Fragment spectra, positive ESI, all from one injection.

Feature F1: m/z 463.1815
- x:126.0219 | intensity:43
- x:199.1475 | intensity:13 | label:C15H19+
- x:208.0643 | intensity:13
- x:209.1328 | intensity:17 | label:C16H17+
- x:213.1633 | intensity:11 | label:C16H21+
- x:227.1435 | intensity:14 | label:C16H19O+
- x:319.2415 | intensity:20
- x:320.2450 | intensity:10
- x:337.2519 | intensity:23
- x:463.1833 | intensity:100 | label:C24H28N2NaO6+ precursor
Annotation: [M+Na]+ of C24H28N2O6; a weak lead is Diferuloyl putrescine, COc1cc(C=CC(=O)NCCCCNC(=O)C=Cc2ccc(O)c(OC)c2)ccc1O or something close to it. Another ion of the same compound would help confirm this. Estimated probability 0.51. Retention 253 s.

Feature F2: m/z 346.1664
- x:119.0856 | intensity:23 | label:C9H11+
- x:126.0219 | intensity:100 | label:C2H8NO3S+
- x:143.0857 | intensity:13 | label:C11H11+
- x:145.1012 | intensity:35 | label:C11H13+
- x:159.1167 | intensity:13 | label:C12H15+
- x:161.1325 | intensity:40 | label:C12H17+
- x:163.1117 | intensity:15 | label:C11H15O+
- x:175.1482 | intensity:12 | label:C13H19+
- x:185.1325 | intensity:48 | label:C14H17+
- x:203.1431 | intensity:31 | label:C14H19O+
Annotation: Tentative composition C16H28NO5S+. Estimated probability 0.63. Retention 253 s.

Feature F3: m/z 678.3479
- x:70.0653 | intensity:7 | label:C4H8N+
- x:85.0284 | intensity:7 | label:C4H5O2+
- x:126.0217 | intensity:38 | label:C2H8NO3S+
- x:208.0635 | intensity:7 | label:C7H14NO4S+
- x:209.1333 | intensity:10
- x:213.1638 | intensity:7 | label:C16H21+
- x:227.1437 | intensity:9 | label:C16H19O+
- x:319.2412 | intensity:45 | label:C24H31+
- x:337.2515 | intensity:100 | label:C24H33O+
- x:462.2668 | intensity:99
Annotation: [M+H]+ of C32H55NO12S; a weak lead is CC(CCC(=O)NCCS(=O)(=O)O)C1CCC2C3C(O)CC4CC(OC5OC(CO)C(O)C(O)C5O)CCC4(C)C3CC(O)C12C or something close to it. Class: Steroids and steroid derivatives. Estimated probability 0.52. Retention 252 s.
Ranked candidates for C32H55NO12S [M+H]+: 43% CC(CCC(=O)NCCS(=O)(=O)O)C1CCC2C3C(O)CC4CC(OC5OC(CO)C(O)C(O)C5O)CCC4(C)C3CC(O)C12C; 57% other

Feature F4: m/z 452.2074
- x:122.0269 | intensity:62 | label:C3H8NO2S+
- x:145.0645 | intensity:3
- x:185.0957 | intensity:5 | label:C13H13O+
- x:248.0742 | intensity:4
- x:267.1739 | intensity:21 | label:C19H23O+
- x:285.1843 | intensity:7 | label:C19H25O2+
- x:288.1050 | intensity:7 | label:C16H18NO2S+
- x:312.1957 | intensity:5 | label:C20H26NO2+
- x:370.1833 | intensity:10 | label:C22H28NO2S+
- x:416.1882 | intensity:100 | label:C23H30NO4S+
Annotation: Likely formula C23H33NO6S ([M+H]+, ion C23H34NO6S+). Estimated probability 0.78. Retention 239 s.

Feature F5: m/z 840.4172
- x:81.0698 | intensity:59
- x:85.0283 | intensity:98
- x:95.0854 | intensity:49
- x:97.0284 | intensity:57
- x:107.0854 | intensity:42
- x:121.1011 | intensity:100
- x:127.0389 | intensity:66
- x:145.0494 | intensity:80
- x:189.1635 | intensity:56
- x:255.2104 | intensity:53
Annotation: Small ions: 127.0389 C6H7O3+, 121.1011 C9H13+, 107.0854 C8H11+, 97.0284 C5H5O2+, 95.0854 C7H11+, 85.0283 C4H5O2+, 81.0698 C6H9+. Formula: undetermined. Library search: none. Retention 243 s.

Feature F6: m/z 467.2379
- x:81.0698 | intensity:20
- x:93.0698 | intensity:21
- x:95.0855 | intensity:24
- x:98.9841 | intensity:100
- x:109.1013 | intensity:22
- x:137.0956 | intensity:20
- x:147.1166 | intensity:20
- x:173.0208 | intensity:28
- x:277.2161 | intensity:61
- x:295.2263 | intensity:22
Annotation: Candidate ion formulas, none certain: C21H40O9P+ (score 0.79, explains 97%); C26H36NaO6+ (score 0.18, explains 97%). If right, neutral C21H39O9P, [M+H]+. If C21H40O9P+: main product ions: 295.2263 C18H31O3+, 277.2161 C18H29O2+, 173.0208 C3H10O6P+, 147.1166 C11H15+, 137.0956 C9H13O+, 109.1013 C8H13+, 98.9841 H4O4P+, 95.0855 C7H11+, 93.0698 C7H9+, 81.0698 C6H9+. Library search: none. Retention 251 s.

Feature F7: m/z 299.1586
- x:70.0652 | intensity:20 | label:C4H8N+
- x:86.0964 | intensity:12 | label:C5H12N+
- x:88.0392 | intensity:2
- x:116.0706 | intensity:100 | label:C5H10NO2+
- x:145.1012 | intensity:4 | label:C11H13+
- x:156.1019 | intensity:23 | label:C8H14NO2+
- x:253.1950 | intensity:4
Annotation: [M+H]+ of C14H22N2O5; a weak lead is CCC(C)C(NC(=O)C1CO1)C(=O)N1CCCC1C(=O)O or something close to it. Class: Carboxylic acids and derivatives. Estimated probability 0.52. Retention 251 s.
Ranked candidates for C14H22N2O5 [M+H]+: 17% CCC(C)C(NC(=O)C1CO1)C(=O)N1CCCC1C(=O)O; 3% CCC(C)C(NC(=O)C(C)=O)C(=O)N1CCCC1C(=O)O (in silico); 80% other

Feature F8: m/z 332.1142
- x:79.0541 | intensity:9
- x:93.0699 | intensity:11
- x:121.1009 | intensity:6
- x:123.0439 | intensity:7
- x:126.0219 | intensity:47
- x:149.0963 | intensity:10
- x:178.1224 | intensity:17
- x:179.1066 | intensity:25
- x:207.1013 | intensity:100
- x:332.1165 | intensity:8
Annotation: Small ions: 149.0963 C10H13O+, 123.0439 C7H7O2+, 121.1009 C9H13+, 93.0699 C7H9+, 79.0541 C6H7+. Candidate ion formulas, none certain: C14H22NO6S+ (score 0.34, explains 94%). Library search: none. Retention 247 s.

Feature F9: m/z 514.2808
- x:126.0218 | intensity:26 | label:C2H8NO3S+
- x:209.1322 | intensity:8 | label:C16H17+
- x:227.1427 | intensity:28 | label:C16H19O+
- x:235.1477 | intensity:13 | label:C18H19+
- x:253.1582 | intensity:24 | label:C18H21O+
- x:317.2258 | intensity:40 | label:C24H29+
- x:335.2362 | intensity:100 | label:C24H31O+
- x:353.2468 | intensity:31 | label:C24H33O2+
- x:460.2506 | intensity:15 | label:C26H38NO4S+
- x:478.2616 | intensity:9 | label:C26H40NO5S+
Annotation: [M+H]+ of C26H43NO7S; best candidate, uncertain: 7-oxo-taurodeoxycholate, CC(CCC(=O)NCCS(=O)(=O)O)C1CCC2C3C(=O)CC4CC(O)CCC4(C)C3CC(O)C12C. Class: Steroids and steroid derivatives. Estimated probability 0.53. Retention 254 s.
Ranked candidates for C26H43NO7S [M+H]+: 53% 7-oxo-taurodeoxycholate, CC(CCC(=O)NCCS(=O)(=O)O)C1CCC2C3C(=O)CC4CC(O)CCC4(C)C3CC(O)C12C; 47% other

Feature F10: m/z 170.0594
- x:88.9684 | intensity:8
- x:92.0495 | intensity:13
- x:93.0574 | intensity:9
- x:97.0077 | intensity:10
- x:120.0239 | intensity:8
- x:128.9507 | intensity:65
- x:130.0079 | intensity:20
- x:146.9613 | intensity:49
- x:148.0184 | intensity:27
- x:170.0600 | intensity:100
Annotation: The ion is C11H8NO+. Retention 253 s.

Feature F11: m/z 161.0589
- x:105.0700 | intensity:5 | label:C8H9+
- x:118.0416 | intensity:2
- x:119.0855 | intensity:2
- x:133.0347 | intensity:9
- x:133.0647 | intensity:59 | label:C9H9O+
- x:133.1010 | intensity:5
- x:137.0193 | intensity:2
- x:138.0339 | intensity:9
- x:151.0453 | intensity:3
- x:161.0598 | intensity:100 | label:C10H9O2+ precursor
Annotation: Tentative composition C10H9O2+. The call may need more than this one scan. Estimated probability 0.81. Retention 238 s.

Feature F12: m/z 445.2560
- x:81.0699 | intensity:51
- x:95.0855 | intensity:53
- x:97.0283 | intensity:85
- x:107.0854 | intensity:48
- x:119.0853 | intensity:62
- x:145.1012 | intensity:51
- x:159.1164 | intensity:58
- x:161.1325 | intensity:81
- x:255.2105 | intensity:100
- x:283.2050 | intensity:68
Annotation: Precursor loses C6H10O5 to 283.2050. Small ions: 161.1325 C12H17+, 159.1164 C12H15+, 145.1012 C11H13+, 119.0853 C9H11+, 107.0854 C8H11+, 97.0283 C5H5O2+, 95.0855 C7H11+, 81.0699 C6H9+. Formula: undetermined. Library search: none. Retention 243 s.

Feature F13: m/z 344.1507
- x:126.0219 | intensity:9 | label:C2H8NO3S+
- x:135.0803 | intensity:24 | label:C9H11O+
- x:137.0960 | intensity:7 | label:C9H13O+
- x:159.1167 | intensity:4 | label:C12H15+
- x:163.0753 | intensity:20 | label:C10H11O2+
- x:177.1273 | intensity:100 | label:C12H17O+
- x:191.1428 | intensity:33 | label:C13H19O+
- x:219.1377 | intensity:11 | label:C14H19O2+
- x:288.0897 | intensity:5 | label:C12H18NO5S+
- x:344.1493 | intensity:7 | label:C16H26NO5S+ precursor
Annotation: Tentative composition C16H26NO5S+. This scan alone may not settle the call. Estimated probability 0.77. Retention 248 s.

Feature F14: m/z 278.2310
- x:58.0654 | intensity:3 | label:C3H8N+
- x:69.0701 | intensity:2 | label:C5H9+
- x:74.0600 | intensity:3 | label:C3H8NO+
- x:86.0599 | intensity:5 | label:C4H8NO+
- x:104.0706 | intensity:2 | label:C4H10NO2+
- x:126.0215 | intensity:3
- x:166.1072 | intensity:5 | label:C6H16NO4+
- x:186.1851 | intensity:27 | label:C11H24NO+
- x:230.2112 | intensity:10 | label:C13H28NO2+
- x:278.2324 | intensity:100 | label:C14H32NO4+ precursor
Annotation: Likely formula C14H31NO4 ([M+H]+, ion C14H32NO4+). Class: Organonitrogen compounds. Estimated probability 0.90. Retention 244 s.
Ranked candidates for C14H31NO4 [M+H]+: 18% CCCCCCCC[N+]([O-])(CCO)CCOCCO (in silico); 4% 3-[2,3-dihydroxypropyl(octyl)amino]propane-1,2-diol, CCCCCCCCN(CC(O)CO)CC(O)CO; 78% other

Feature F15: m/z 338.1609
- x:93.0698 | intensity:7 | label:C7H9+
- x:113.0961 | intensity:10 | label:C7H13O+
- x:126.0219 | intensity:100 | label:C2H8NO3S+
- x:135.1167 | intensity:9 | label:C10H15+
- x:149.1325 | intensity:24 | label:C11H17+
- x:153.1272 | intensity:18 | label:C10H17O+
- x:177.1273 | intensity:9 | label:C12H17O+
- x:195.1382 | intensity:7 | label:C12H19O2+
- x:208.0637 | intensity:9 | label:C7H14NO4S+
- x:320.1521 | intensity:6 | label:C14H26NO5S+
Annotation: Tentative composition C14H28NO6S+. Estimated probability 0.76. Retention 238 s.

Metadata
Source: Nasua nasua
Mass spectrometer: Q Exactive
Study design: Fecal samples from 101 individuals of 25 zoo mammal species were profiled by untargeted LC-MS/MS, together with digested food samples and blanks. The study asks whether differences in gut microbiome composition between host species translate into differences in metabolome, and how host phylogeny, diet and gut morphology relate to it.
Method: LC-MS/MS, Q Exactive, DDA
Material: feces
Extract: 50% methanol
Dataset: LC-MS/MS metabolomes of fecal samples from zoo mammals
